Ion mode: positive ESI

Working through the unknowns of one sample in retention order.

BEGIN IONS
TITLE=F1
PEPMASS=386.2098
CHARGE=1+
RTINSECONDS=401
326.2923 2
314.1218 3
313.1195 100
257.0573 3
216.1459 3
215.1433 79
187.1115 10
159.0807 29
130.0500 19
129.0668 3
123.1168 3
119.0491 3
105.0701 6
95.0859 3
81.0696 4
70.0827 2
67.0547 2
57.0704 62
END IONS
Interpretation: Low-mass fragments fit 130.0500 C5H8NO3+, 105.0701 C8H9+, 57.0704 C4H9+. Tentative formulas, best first: C19H33NO5P+ (score 0.29, explains 86%).

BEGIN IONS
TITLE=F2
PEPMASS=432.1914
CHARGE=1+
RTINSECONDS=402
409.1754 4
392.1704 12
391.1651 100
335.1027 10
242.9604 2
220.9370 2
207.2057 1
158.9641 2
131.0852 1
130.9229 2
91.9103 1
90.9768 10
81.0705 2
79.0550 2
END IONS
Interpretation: Tentative formulas, best first: C25H26N3O4+ (score 0.13, explains 43%).

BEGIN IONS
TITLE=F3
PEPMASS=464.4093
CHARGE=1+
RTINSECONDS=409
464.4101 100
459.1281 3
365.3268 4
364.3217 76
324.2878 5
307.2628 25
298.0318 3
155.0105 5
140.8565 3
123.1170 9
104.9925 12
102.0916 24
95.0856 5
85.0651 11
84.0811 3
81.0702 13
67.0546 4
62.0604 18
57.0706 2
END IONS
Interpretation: Ion C29H54NO3+, likely [M+H]+ of C29H53NO3; structure open. Class: Fatty Acyls. Estimated probability 0.81.
Possible structures for C29H53NO3 [M+H]+ (probability): CCCCCC=CCC=CCCCCCCCC(=O)OCCN1C(C)(C)CC(O)CC1(C)C (in silico), p=20% | something else, p=80%
Annotated peaks: 62.0604 = C2H8NO+ | 67.0546 = C5H7+ | 81.0702 = C6H9+ | 84.0811 = C5H10N+ | 85.0651 = C5H9O+ | 95.0856 = C7H11+ | 102.0916 = C5H12NO+ | 123.1170 = C9H15+ | 307.2628 = C20H35O2+ (C9H19NO lost) | 364.3217 = C23H42NO2+ (C6H12O lost) | 464.4101 = C29H54NO3+ (precursor)

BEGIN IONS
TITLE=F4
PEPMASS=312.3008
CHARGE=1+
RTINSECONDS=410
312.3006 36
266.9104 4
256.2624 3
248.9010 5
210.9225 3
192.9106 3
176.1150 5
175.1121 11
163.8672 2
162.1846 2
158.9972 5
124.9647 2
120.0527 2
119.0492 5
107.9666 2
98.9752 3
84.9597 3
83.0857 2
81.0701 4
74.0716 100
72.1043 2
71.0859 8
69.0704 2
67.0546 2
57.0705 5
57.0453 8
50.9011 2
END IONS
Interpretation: Best ion formula, uncertain: C18H38N3O+. Estimated probability 0.55.
Annotated peaks: 57.0453 = C2H5N2+ | 57.0705 = C4H9+ | 71.0859 = C5H11+ | 81.0701 = C6H9+ | 119.0492 = C8H7O+ (C10H31N3 lost) | 312.3006 = C18H38N3O+ (precursor)

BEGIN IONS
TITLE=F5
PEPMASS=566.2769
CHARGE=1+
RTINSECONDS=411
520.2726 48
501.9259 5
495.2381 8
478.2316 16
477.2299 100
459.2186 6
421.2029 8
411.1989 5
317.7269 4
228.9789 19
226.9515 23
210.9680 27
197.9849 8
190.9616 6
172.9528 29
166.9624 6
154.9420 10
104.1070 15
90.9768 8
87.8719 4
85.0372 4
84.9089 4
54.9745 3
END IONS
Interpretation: Losses from the precursor: CH2O2 to 520.2726. Low-mass fragments fit 104.1070 C5H14NO+.

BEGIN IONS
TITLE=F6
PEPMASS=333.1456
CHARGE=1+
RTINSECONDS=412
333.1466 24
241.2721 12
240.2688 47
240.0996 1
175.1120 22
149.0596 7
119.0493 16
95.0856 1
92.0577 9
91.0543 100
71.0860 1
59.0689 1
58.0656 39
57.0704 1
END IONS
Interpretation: Low-mass fragments fit 91.0543 C7H7+, 58.0656 C3H8N+. Possible markers: 91.0543 (benzyl or tropylium).

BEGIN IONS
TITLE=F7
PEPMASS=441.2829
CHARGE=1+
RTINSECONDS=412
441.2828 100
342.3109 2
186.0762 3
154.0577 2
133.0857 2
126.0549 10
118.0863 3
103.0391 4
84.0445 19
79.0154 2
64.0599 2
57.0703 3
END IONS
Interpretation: Best ion formula, uncertain: C22H42NaO7+. Another ion of the same compound would help confirm this.

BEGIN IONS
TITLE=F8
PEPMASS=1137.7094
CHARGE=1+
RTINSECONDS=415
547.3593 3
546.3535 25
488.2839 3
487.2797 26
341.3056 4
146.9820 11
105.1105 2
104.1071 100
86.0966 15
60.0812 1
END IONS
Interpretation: Low-mass fragments fit 104.1071 C5H14NO+, 86.0966 C5H12N+. Possible markers: 104.1071 (choline), 86.0966 (leucine or isoleucine immonium).

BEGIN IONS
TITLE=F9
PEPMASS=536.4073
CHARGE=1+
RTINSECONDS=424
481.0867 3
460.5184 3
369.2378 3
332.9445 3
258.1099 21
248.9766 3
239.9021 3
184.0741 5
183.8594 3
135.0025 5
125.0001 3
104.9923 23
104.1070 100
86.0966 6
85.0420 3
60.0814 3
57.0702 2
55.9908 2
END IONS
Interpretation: Ion C28H59NO6P+, likely [M+H]+ of C28H58NO6P; structure open. Estimated probability 0.84.
Possible structures for C28H58NO6P [M+H]+ (probability): CC(=CCOCC(O)COP(=O)([O-])OCC[N+](C)(C)C)CCCC(C)CCCC(C)CCCC(C)C (in silico), p=7% | something else, p=93%
Annotated peaks: 86.0966 = C5H12N+ | 104.1070 = C5H14NO+ | 184.0741 = C5H15NO4P+ | 258.1099 = C8H21NO6P+

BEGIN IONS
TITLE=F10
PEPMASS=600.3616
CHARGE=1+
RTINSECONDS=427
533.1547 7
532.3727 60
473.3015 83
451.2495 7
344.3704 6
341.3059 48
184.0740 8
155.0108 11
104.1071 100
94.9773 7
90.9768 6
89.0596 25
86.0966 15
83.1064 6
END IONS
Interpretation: Low-mass fragments fit 104.1071 C5H14NO+, 89.0596 C4H9O2+, 86.0966 C5H12N+. Possible markers: 104.1071 (choline), 89.0596 (polyethylene glycol unit). Tentative formulas, best first: C31H51N3NaO7+ (score 0.14, explains 80%).

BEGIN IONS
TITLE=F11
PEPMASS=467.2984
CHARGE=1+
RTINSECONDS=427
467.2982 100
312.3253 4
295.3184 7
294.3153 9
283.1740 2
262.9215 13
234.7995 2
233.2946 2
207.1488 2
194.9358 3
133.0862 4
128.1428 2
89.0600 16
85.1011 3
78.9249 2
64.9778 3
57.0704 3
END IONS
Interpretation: Best ion formula, uncertain: C24H44NaO7+. Another ion of the same compound would help confirm this.

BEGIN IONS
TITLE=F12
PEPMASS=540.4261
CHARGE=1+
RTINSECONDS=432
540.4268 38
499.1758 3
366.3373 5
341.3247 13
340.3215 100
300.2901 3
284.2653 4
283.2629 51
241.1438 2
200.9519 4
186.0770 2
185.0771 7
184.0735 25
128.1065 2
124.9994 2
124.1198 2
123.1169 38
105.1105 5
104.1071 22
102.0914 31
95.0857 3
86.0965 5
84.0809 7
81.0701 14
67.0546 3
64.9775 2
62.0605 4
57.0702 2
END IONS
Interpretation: Ion C31H58NO6+, likely [M+H]+ of C31H57NO6; structure open. Estimated probability 0.81.
Possible structures for C31H57NO6 [M+H]+ (probability): CCCCCCCCCCCCCCCC(=O)OCCN1C(C)(C)CC(OC(=O)CCC(=O)O)CC1(C)C (in silico), p=18% | something else, p=82%
Annotated peaks: 81.0701 = C6H9+ | 84.0809 = C5H10N+ | 86.0965 = C5H12N+ | 102.0914 = C5H12NO+ | 104.1071 = C5H14NO+ | 123.1169 = C9H15+ | 184.0735 = C9H12O4+• | 283.2629 = C18H35O2+ | 340.3215 = C21H42NO2+ | 366.3373 = C23H44NO2+ (C8H14O4 lost) | 540.4268 = C31H58NO6+ (precursor)

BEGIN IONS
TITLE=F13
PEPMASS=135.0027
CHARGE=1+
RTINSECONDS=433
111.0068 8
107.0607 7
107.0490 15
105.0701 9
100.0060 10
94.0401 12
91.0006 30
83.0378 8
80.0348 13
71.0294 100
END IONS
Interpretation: No confident match or formula.

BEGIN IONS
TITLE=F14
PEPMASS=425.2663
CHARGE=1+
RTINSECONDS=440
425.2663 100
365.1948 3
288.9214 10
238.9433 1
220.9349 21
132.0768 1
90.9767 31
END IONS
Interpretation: The ion is C25H38NaO4+. Another ion of the same compound would help confirm this.

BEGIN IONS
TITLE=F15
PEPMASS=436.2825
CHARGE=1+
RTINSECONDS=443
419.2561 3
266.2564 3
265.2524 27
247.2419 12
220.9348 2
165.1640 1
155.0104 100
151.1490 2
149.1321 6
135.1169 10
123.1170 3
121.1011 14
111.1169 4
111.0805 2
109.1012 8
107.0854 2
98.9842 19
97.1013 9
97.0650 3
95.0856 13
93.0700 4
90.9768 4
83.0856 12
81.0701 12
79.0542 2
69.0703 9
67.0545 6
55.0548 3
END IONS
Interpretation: Best ion formula, uncertain: C21H43NO6P+. Class: Glycerophospholipids. Estimated probability 0.89.
Annotated peaks: 67.0545 = C5H7+ | 69.0703 = C5H9+ | 81.0701 = C6H9+ | 83.0856 = C6H11+ | 95.0856 = C7H11+ | 97.1013 = C7H13+ | 98.9842 = H4O4P+ | 109.1012 = C8H13+ | 121.1011 = C9H13+ | 135.1169 = C10H15+ | 149.1321 = C11H17+ | 155.0104 = C3H8O5P+ | 247.2419 = C18H31+ (C3H12NO6P lost) | 265.2524 = C18H33O+ (C3H10NO5P lost)

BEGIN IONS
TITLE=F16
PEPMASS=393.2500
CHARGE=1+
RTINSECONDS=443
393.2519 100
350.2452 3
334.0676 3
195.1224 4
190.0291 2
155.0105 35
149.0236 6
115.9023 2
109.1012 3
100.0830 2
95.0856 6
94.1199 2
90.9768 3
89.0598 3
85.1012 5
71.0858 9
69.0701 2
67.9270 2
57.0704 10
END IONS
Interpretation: Low-mass fragments fit 109.1012 C8H13+, 95.0856 C7H11+, 89.0598 C4H9O2+, 85.1012 C6H13+, 71.0858 C5H11+, 69.0701 C5H9+, 57.0704 C4H9+.

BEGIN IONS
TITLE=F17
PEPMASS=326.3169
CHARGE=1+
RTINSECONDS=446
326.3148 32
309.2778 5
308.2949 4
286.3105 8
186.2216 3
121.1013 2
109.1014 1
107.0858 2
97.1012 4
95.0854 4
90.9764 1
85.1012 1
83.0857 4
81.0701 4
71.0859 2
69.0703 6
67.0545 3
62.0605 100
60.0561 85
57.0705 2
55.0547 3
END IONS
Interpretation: Best ion formula, uncertain: C19H40N3O+. This scan alone may not settle the call. Estimated probability 0.86.
Possible structures for C19H39N3O [M+H]+ (probability): N-(diaminomethylidene)octadecanamide, CCCCCCCCCCCCCCCCCC(=O)N=C(N)N, p=10% | something else, p=90%
Annotated peaks: 62.0605 = C2H8NO+ | 69.0703 = C5H9+ | 81.0701 = C6H9+ | 83.0857 = C6H11+ | 95.0854 = C7H11+ | 286.3105 = C18H40NO+ (CN2 lost) | 326.3148 = C19H40N3O+ (precursor)

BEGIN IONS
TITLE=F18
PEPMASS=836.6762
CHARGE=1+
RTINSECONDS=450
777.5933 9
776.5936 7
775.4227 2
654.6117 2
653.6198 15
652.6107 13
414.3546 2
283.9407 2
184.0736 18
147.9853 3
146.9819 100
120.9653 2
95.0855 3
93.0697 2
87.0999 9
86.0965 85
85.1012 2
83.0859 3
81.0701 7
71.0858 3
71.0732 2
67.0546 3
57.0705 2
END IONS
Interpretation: Low-mass fragments fit 86.0965 C5H12N+, 81.0701 C6H9+.

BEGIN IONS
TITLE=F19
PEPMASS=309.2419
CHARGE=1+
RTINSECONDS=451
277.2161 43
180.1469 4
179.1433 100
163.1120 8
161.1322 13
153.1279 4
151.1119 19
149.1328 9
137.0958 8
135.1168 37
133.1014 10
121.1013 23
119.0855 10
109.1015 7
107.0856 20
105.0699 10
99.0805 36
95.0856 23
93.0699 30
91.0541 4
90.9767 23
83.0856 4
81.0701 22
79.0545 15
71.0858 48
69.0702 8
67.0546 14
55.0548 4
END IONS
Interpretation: A weak lead: FA 18:3;O methyl ester, C19H32O3, [M+H]+. Estimated probability 0.65.
Annotated peaks: 67.0546 = C5H7+ | 69.0702 = C5H9+ | 71.0858 = C5H11+ | 79.0545 = C6H7+ | 81.0701 = C6H9+ | 83.0856 = C6H11+ | 93.0699 = C7H9+ | 95.0856 = C7H11+ | 99.0805 = C6H11O+ | 105.0699 = C8H9+ | 107.0856 = C8H11+ | 109.1015 = C8H13+ | 119.0855 = C9H11+ (C10H22O3 lost) | 121.1013 = C9H13+ (C10H20O3 lost) | 133.1014 = C10H13+ (C9H20O3 lost) | 135.1168 = C10H15+ (C9H18O3 lost) | 137.0958 = C9H13O+ (C10H20O2 lost) | 149.1328 = C11H17+ (C8H16O3 lost) | 151.1119 = C10H15O+ (C9H18O2 lost) | 161.1322 = C12H17+ (C7H16O3 lost) | 163.1120 = C11H15O+ (C8H18O2 lost) | 179.1433 = C12H19O+ (C7H14O2 lost) | 277.2161 = C18H29O2+ (CH4O lost)
